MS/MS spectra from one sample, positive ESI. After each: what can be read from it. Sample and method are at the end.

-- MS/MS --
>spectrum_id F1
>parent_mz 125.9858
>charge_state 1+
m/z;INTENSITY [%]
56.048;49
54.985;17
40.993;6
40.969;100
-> Likely inorganic or metal-containing ion. A better scan would help confirm this. Estimated probability 0.63. Eluted at 93 s.

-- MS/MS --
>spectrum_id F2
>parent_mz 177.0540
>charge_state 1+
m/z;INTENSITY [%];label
141.998;3;
89.088;2;
89.038;65;C7H5+ (C3H4O3 lost)
65.039;23;C5H5+ (C5H4O3 lost)
63.064;5;
63.022;100;C5H3+ (C5H6O3 lost)
43.071;2;
43.036;36;
-> C10H9O3+; most likely C10H8O3 as [M+H]+. No structure assigned. Estimated probability 0.74. Eluted at 95 s.
Structure candidates for C10H8O3 [M+H]+, most likely first: 4-methoxy-3-methylidene-1-benzofuran-2-one, C=C1C(=O)Oc2cccc(OC)c21 20%; 5-[(5-methylfuran-2-yl)methylidene]furan-2-one, Cc1ccc(C=C2C=CC(=O)O2)o1 8%; 3-hydroxy-4-prop-2-ynoxybenzaldehyde, C#CCOc1ccc(C=O)cc1O 6%; none of these 66%

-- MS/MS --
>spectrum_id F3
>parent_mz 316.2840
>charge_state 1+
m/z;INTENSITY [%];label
106.086;13;C4H12NO2+
88.075;99;C4H10NO+
74.059;28;C3H8NO+
71.085;19;C5H11+
70.065;40;C4H8N+
69.069;5;C5H9+
60.044;36;C2H6NO+
57.069;98;C4H9+
56.049;23;C3H6N+
45.033;12;C2H5O+
44.049;34;C2H6N+
43.054;100;C3H7+
42.033;12;C2H4N+
41.038;24;C3H5+
-> C18H38NO3+; most likely C18H37NO3 as [M+H]+. No structure assigned. Estimated probability 0.77. Eluted at 101 s.

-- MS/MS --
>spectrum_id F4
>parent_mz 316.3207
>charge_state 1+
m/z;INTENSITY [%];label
316.321;100;C19H42NO2+ precursor
298.311;2;C19H40NO+ (H2O lost)
256.263;25;C16H34NO+ (C3H8O lost)
134.081;2;
106.086;33;C4H12NO2+
88.075;23;C4H10NO+
85.101;6;C6H13+
74.060;3;C3H8NO+
71.085;13;C5H11+
70.064;3;C4H8N+
60.044;8;C2H6NO+
57.069;17;C4H9+
44.049;2;C2H6N+
43.054;6;C3H7+
-> C19H42NO2+; most likely C19H41NO2 as [M+H]+. No structure assigned. Class: Organonitrogen compounds. Estimated probability 0.86. Eluted at 101 s.
Structure candidates for C19H41NO2 [M+H]+, most likely first: 2-[2-hydroxyethyl(pentadecyl)amino]ethanol, CCCCCCCCCCCCCCCN(CCO)CCO 30%; none of these 70%

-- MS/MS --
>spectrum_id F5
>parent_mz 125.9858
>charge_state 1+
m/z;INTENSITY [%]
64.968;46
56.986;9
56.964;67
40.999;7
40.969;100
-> Likely inorganic or metal-containing ion. A better scan would help confirm this. Estimated probability 0.71. Eluted at 102 s.

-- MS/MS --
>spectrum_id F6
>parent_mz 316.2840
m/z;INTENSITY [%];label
106.086;15;C4H12NO2+
102.091;2;
88.076;43;C4H10NO+
85.101;4;
71.085;14;C5H11+
70.097;2;
70.065;45;C4H8N+
57.070;79;C4H9+
55.054;3;
45.033;8;C2H5O+
44.049;17;C2H6N+
43.054;100;C3H7+
42.033;10;C2H4N+
41.038;14;C3H5+
-> C18H38NO3+; most likely C18H37NO3 as [M+H]+. No structure assigned. Estimated probability 0.77. Eluted at 104 s.

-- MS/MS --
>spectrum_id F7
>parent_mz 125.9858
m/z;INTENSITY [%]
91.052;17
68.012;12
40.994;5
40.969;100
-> Likely inorganic or metal-containing ion. A better scan would help confirm this. Estimated probability 0.68. Eluted at 105 s.

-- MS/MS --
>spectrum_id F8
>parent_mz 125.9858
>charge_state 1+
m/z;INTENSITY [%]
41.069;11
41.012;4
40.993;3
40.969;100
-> Likely inorganic or metal-containing ion. A better scan would help confirm this. Estimated probability 0.61. Eluted at 113 s.

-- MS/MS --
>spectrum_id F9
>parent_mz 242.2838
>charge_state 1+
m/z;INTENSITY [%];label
165.068;12;
157.101;13;
142.076;8;
106.025;8;
72.975;8;
72.937;13;
71.982;6;
70.980;35;
57.069;58;C4H9+ (C12H27N lost)
56.963;8;
55.055;13;C4H7+ (C12H29N lost)
54.985;9;
43.054;100;C3H7+ (C13H29N lost)
41.038;49;C3H5+
-> The ion is C16H36N+. Class: Organonitrogen compounds. A better scan would help confirm this. Estimated probability 0.97. Eluted at 115 s.

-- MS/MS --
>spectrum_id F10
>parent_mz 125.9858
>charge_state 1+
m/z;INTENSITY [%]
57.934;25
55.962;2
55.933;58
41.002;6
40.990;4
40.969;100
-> Likely inorganic or metal-containing ion. Estimated probability 0.80. Eluted at 118 s.

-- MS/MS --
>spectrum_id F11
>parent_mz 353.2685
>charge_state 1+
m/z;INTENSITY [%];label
353.268;72;C21H37O4+ precursor
335.257;17;C21H35O3+ (H2O lost)
279.231;7;C18H31O2+ (C3H6O2 lost)
261.221;100;C18H29O+ (C3H8O3 lost)
243.210;15;C18H27+ (C3H10O4 lost)
173.132;6;C13H17+ (C8H20O4 lost)
163.146;6;
135.117;5;C10H15+
123.116;13;C9H15+
109.101;9;C8H13+
107.085;10;C8H11+
93.069;6;C7H9+
85.066;6;
67.053;7;C5H7+
-> A weak lead: MG 18:3, C21H36O4, [M+H]+. Estimated probability 0.54. Eluted at 121 s.

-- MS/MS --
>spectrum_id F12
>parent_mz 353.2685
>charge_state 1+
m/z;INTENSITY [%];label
135.116;9;C10H15+
131.085;27;C10H11+
121.101;9;C9H13+
107.086;29;C8H11+
105.068;13;C8H9+
95.085;40;C7H11+
93.070;53;C7H9+
91.054;65;C7H7+
81.070;23;C6H9+
79.054;48;C6H7+
77.039;8;C6H5+
67.054;100;C5H7+
55.053;18;C4H7+
43.053;13;C3H7+
-> Probably MG 18:3, C21H36O4, as [M+H]+. Estimated probability 0.77. Eluted at 121 s.

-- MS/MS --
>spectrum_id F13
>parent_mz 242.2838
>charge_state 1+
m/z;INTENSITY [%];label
242.284;100;C16H36N+ precursor
224.922;1;
189.163;2;
183.137;2;
117.054;2;
113.128;1;
113.103;1;
113.059;12;
85.930;1;
85.101;16;C6H13+ (C10H23N lost)
71.085;5;C5H11+ (C11H25N lost)
57.069;16;C4H9+ (C12H27N lost)
55.019;2;
43.053;3;C3H7+ (C13H29N lost)
-> The ion is C16H36N+. Class: Organonitrogen compounds. A better scan would help confirm this. Estimated probability 0.97. Eluted at 121 s.

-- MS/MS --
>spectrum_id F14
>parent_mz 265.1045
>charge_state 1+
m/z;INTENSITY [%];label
135.019;4;
134.992;51;
103.012;5;
102.968;100;
89.019;2;
88.997;18;
81.105;3;
81.068;50;
77.037;85;
55.018;12;C3H3O+
41.038;92;C3H5+
-> Ion formula probably C12H18NaO5+. A better scan would help confirm this. Estimated probability 0.74. Eluted at 122 s.

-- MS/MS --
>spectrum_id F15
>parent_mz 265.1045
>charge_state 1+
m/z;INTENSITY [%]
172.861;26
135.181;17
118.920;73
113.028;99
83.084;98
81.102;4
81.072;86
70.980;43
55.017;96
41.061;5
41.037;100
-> Ion formula probably C12H18NaO5+. A better scan would help confirm this. Some main peaks are unassigned, so the spectrum may be mixed. Eluted at 124 s.

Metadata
Source: Thapsia garganica
Preparation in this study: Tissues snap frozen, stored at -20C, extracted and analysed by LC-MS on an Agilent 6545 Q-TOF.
Study: Thapsia Chemical Defense
